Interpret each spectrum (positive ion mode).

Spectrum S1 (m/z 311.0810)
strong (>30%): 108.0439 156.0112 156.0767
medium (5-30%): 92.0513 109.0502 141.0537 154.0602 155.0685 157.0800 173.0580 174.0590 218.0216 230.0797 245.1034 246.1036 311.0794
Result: Likely Sulfadimethoxine, COc1cc(NS(=O)(=O)c2ccc(N)cc2)nc(OC)n1 (C12H14N4O4S, [M+H]+). Class: Benzene and substituted derivatives. RT = 4.7 min.
Structure candidates for C12H14N4O4S [M+H]+, most likely first: Sulfadimethoxine, COc1cc(NS(=O)(=O)c2ccc(N)cc2)nc(OC)n1 0.78; sulphamoprine, COc1cc(OC)nc(NS(=O)(=O)c2ccc(N)cc2)n1 0.09; Sulfadoxine, COc1ncnc(NS(=O)(=O)c2ccc(N)cc2)c1OC 0.05; something else 0.08
Peaks: 108.0439 = C6H6NO+; 141.0537 = C7H9O3+; 154.0602 = C6H8N3O2+ (*Nc1cc(OC)nc(OC)n1); 156.0112 = C6H6NO2S+ (*S(=O)(=O)c1ccc(N)cc1); 156.0767 = C6H10N3O2+ (*Nc1cc(OC)nc(OC)n1); 245.1034 = C12H13N4O2+ (H2O2S lost); 311.0794 = C12H15N4O4S+ precursor

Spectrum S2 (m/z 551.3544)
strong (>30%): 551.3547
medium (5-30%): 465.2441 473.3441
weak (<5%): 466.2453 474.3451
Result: Ion formula probably C29H52NaO8+. RT = 8.4 min

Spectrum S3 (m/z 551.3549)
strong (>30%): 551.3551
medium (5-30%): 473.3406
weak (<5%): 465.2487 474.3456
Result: Ion formula probably C29H52NaO8+. RT = 8.4 min

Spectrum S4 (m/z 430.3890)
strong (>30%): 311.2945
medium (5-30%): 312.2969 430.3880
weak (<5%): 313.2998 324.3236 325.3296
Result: Tentatively bis(2-hydroxyethyl)-methyl-(2-octadecanoyloxyethyl)azanium, CCCCCCCCCCCCCCCCCC(=O)OCC[N+](C)(CCO)CCO or a related isomer (C25H52NO4, [M]+). RT = 8.5 min.
Structure candidates, most likely first: bis(2-hydroxyethyl)-methyl-(2-octadecanoyloxyethyl)azanium, CCCCCCCCCCCCCCCCCC(=O)OCC[N+](C)(CCO)CCO as [M]+ 0.62; 2-(2-prop-2-enoxyethoxy)ethyl octadecanoate, C=CCOCCOCCOC(=O)CCCCCCCCCCCCCCCCC as [M+NH4]+ 0.04; 2-[2-[2-(methylamino)ethoxy]ethoxy]ethyl octadecanoate, CCCCCCCCCCCCCCCCCC(=O)OCCOCCOCCNC as [M+H]+ 0.03; something else 0.31
Peaks: 311.2945 = C20H39O2+; 430.3880 = C25H52NO4+ precursor

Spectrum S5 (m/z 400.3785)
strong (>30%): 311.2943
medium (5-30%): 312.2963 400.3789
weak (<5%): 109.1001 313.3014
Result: Tentatively 2-hydroxyethyl-dimethyl-(2-octadecanoyloxyethyl)azanium, CCCCCCCCCCCCCCCCCC(=O)OCC[N+](C)(C)CCO or a related isomer (C24H50NO3, [M]+). RT = 8.7 min.
Structure candidates for C24H50NO3 [M]+, most likely first: 2-hydroxyethyl-dimethyl-(2-octadecanoyloxyethyl)azanium, CCCCCCCCCCCCCCCCCC(=O)OCC[N+](C)(C)CCO 0.59; something else 0.41
Peaks: 311.2943 = C20H39O2+ (C4H11NO lost); 400.3789 = C24H50NO3+ precursor

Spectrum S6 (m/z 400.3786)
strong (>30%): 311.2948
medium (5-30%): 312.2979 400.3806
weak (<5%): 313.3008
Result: Tentatively 2-hydroxyethyl-dimethyl-(2-octadecanoyloxyethyl)azanium, CCCCCCCCCCCCCCCCCC(=O)OCC[N+](C)(C)CCO or a related isomer (C24H50NO3, [M]+). RT = 8.7 min.
Structure candidates for C24H50NO3 [M]+, most likely first: 2-hydroxyethyl-dimethyl-(2-octadecanoyloxyethyl)azanium, CCCCCCCCCCCCCCCCCC(=O)OCC[N+](C)(C)CCO 0.59; something else 0.41
Peaks: 311.2948 = C20H39O2+ (C4H11NO lost); 400.3806 = C24H50NO3+ precursor

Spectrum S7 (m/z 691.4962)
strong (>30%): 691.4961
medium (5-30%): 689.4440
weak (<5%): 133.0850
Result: Ion formula probably C35H72NaO11+. A better scan would help confirm this. RT = 9.9 min

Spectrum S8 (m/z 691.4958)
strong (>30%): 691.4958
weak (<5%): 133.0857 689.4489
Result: Ion formula probably C35H72NaO11+. Another ion of the same compound would help confirm this. RT = 10.0 min

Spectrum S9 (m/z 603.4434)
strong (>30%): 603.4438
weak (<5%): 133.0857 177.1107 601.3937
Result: Ion formula probably C31H64NaO9+. A better scan would help confirm this. RT = 10.0 min

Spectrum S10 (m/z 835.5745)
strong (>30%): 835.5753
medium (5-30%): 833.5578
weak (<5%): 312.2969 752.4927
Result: Ion formula probably C42H84NaO14+. A better scan would help confirm this. RT = 10.7 min

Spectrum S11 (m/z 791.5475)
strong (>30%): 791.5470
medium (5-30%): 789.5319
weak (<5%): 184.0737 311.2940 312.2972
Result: Composition C40H80NaO13+; not identified further. Another ion of the same compound would help confirm this. RT = 10.7 min

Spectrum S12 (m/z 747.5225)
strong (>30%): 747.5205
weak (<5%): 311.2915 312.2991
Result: Likely formula C38H76O12 ([M+Na]+, ion C38H76NaO12+). RT = 10.8 min.
Structure candidates for C38H76O12 [M+Na]+, most likely first: CCCCCCCCCCCCCCCCCC(=O)OCCOCCOCCOCCOCCOCCOCCOCCOCCOCCO 0.41; something else 0.59
Peaks: 311.2915 = C20H39O2+; 747.5205 = C38H76NaO12+ precursor

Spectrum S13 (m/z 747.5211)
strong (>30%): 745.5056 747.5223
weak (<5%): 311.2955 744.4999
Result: Ion formula probably C38H76NaO12+. A better scan would help confirm this. RT = 10.8 min

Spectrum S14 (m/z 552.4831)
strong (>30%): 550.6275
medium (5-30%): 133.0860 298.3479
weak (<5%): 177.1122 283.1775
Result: Likely formula C30H62O7 ([M+NH4]+, ion C30H66NO7+). Much of the strong signal is not assigned to this ion. RT = 11.4 min

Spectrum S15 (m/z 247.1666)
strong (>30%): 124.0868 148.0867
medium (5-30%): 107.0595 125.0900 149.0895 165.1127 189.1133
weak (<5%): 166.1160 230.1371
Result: Ion formula probably C12H19N6+. RT = 14.2 min.
Peaks: 107.0595 = C6H7N2+; 124.0868 = C6H10N3+; 148.0867 = C8H10N3+ (C4H9N3 lost); 165.1127 = C8H13N4+ (C4H6N2 lost); 189.1133 = C10H13N4+ (C2H6N2 lost)

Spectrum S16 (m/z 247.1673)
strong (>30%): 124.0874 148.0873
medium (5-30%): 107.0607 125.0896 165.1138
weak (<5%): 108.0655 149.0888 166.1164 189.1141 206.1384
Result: Ion formula probably C12H19N6+. RT = 14.2 min.
Peaks: 107.0607 = C6H7N2+; 124.0874 = C6H10N3+; 148.0873 = C8H10N3+ (C4H9N3 lost); 165.1138 = C8H13N4+ (C4H6N2 lost); 189.1141 = C10H13N4+ (C2H6N2 lost)

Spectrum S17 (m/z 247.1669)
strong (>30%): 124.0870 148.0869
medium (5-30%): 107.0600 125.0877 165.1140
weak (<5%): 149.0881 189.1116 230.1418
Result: Ion formula probably C12H19N6+. RT = 14.3 min.
Peaks: 107.0600 = C6H7N2+; 124.0870 = C6H10N3+; 148.0869 = C8H10N3+ (C4H9N3 lost); 165.1140 = C8H13N4+ (C4H6N2 lost); 189.1116 = C10H13N4+ (C2H6N2 lost)

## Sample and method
Source given for the study: Homo sapiens
Mass spectrometer: maXis
Sample: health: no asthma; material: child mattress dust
Study: Mattress Dust
